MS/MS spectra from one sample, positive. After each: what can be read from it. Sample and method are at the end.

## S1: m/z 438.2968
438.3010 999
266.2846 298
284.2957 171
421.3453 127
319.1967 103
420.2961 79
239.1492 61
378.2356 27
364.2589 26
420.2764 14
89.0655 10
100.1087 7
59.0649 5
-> Likely the lipid LPE O-16:1 (C21H44NO6P, [M+H]+). A better scan would help confirm this. tR 1.9 min.
Assigned peaks: 438.3010 = precursor | 364.2589 = C18H39NO4P+ loss of C3H6O2 | 284.2957 = C18H38NO+ loss of C3H7O5P | 266.2846 = C18H36N+ loss of C3H9O6P

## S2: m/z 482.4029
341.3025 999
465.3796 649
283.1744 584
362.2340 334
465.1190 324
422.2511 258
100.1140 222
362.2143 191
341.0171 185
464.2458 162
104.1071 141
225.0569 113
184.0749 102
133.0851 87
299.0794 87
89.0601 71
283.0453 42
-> Best ion formula, uncertain: C25H56NO7+. A better scan would help confirm this. tR 2.2 min.

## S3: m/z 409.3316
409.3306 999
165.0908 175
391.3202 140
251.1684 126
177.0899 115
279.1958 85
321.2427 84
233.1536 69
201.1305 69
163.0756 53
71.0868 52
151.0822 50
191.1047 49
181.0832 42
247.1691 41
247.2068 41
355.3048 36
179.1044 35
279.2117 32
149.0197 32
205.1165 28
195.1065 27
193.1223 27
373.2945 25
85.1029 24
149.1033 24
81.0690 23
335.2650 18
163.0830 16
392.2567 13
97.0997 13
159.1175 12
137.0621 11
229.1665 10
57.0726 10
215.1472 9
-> Best ion formula, uncertain: C25H45O4+. tR 1.9 min.

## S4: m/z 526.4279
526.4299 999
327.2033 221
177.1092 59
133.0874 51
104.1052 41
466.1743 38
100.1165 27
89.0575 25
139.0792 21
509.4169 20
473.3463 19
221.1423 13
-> Best ion formula, uncertain: C27H60NO8+. A better scan would help confirm this. tR 2.0 min.

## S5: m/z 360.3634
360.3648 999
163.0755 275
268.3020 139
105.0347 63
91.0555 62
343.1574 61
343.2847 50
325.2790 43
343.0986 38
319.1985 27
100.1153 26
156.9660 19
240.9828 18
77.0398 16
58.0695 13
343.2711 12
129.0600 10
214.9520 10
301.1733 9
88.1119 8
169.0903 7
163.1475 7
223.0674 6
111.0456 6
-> Best ion formula, uncertain: C25H46N+. A better scan would help confirm this. tR 2.1 min.

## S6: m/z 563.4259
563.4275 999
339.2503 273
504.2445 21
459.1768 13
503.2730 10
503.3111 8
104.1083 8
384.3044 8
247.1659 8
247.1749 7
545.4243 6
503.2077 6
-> Best ion formula, uncertain: C32H60NaO6+. Another ion of the same compound would help confirm this. tR 1.8 min.
Assigned peaks: 563.4275 = precursor | 339.2503 = C18H36NaO4+

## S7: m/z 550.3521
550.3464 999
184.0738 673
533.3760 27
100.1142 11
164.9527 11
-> Best ion formula, uncertain: C27H53NO8P+. A better scan would help confirm this. tR 1.8 min.
Assigned peaks: 550.3464 = precursor | 184.0738 = C5H15NO4P+

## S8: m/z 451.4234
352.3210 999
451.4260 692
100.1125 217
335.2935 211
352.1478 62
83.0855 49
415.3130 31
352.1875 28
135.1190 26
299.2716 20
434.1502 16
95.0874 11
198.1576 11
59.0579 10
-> Small ions: 100.1125 C6H14N+. Formula candidates: C28H55N2O2+, score 0.31. tR 2.0 min.

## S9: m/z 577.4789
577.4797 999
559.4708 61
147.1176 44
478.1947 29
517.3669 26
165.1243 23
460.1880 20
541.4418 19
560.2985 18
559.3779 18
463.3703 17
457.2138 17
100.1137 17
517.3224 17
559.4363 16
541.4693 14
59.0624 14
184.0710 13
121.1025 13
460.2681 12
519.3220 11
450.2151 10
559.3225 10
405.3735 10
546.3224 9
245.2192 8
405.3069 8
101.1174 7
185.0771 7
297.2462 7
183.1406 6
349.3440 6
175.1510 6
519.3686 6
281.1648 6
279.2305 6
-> Best ion formula, uncertain: C36H65O5+. A better scan would help confirm this. tR 1.8 min.

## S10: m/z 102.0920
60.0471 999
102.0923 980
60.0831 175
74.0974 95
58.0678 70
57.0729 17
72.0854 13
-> Best ion formula, uncertain: C5H12NO+. tR 2.2 min.

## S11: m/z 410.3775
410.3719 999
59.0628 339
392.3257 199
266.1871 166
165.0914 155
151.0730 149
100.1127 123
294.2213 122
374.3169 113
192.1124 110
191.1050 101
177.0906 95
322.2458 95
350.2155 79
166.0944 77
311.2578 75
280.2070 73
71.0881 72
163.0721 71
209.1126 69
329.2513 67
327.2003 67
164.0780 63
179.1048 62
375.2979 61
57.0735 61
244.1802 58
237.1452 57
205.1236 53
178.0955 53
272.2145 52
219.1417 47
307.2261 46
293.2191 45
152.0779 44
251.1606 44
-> Small ions: 100.1127 C6H14N+. tR 2.1 min.

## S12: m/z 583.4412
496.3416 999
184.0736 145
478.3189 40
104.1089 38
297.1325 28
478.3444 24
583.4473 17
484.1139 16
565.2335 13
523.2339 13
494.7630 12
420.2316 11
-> Best ion formula, uncertain: C30H63O10+. Another ion of the same compound would help confirm this. Some main peaks are unassigned, so the spectrum may be mixed. tR 1.6 min.

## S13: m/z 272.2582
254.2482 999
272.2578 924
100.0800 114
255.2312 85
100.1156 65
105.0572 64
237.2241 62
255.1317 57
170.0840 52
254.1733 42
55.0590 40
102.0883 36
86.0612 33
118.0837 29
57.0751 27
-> Best ion formula, uncertain: C16H34NO2+. Another ion of the same compound would help confirm this. tR 1.9 min.
Assigned peaks: 272.2578 = precursor | 255.2312 = C16H31O2+ loss of NH3 | 254.2482 = C16H32NO+ loss of H2O

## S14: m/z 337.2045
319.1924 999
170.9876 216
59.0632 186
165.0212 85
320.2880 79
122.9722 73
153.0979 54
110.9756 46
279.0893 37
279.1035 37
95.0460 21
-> Formula candidates: C16H33O5S+, score 0.20. tR 1.9 min.

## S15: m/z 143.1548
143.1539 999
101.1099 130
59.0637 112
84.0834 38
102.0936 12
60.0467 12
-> Best ion formula, uncertain: C8H19N2+. A better scan would help confirm this. tR 2.2 min.

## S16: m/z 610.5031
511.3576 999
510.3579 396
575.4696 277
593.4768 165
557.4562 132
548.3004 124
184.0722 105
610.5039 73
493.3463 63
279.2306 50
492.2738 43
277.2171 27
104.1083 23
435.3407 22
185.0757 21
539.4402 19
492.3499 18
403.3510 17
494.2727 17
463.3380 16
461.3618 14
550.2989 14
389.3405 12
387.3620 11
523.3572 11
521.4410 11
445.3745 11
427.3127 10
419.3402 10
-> Best ion formula, uncertain: C36H68NO6+. Another ion of the same compound would help confirm this. Some main peaks are unassigned, so the spectrum may be mixed. tR 1.9 min.

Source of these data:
Run type: pooled QC
Method: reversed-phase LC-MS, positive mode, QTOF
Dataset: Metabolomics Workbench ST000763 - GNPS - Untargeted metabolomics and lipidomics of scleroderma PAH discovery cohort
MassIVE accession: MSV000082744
